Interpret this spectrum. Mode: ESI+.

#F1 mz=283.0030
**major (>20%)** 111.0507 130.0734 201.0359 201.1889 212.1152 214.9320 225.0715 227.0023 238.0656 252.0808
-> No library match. No formula scored well. It comes off at 2.6 min.

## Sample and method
Species: Lecanicillium psalliotae
MS platform: Xevo TQ MS
Run details: strain: H35; medium: oats
Study: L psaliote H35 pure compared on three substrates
Keywords: Hyperparasite fungi
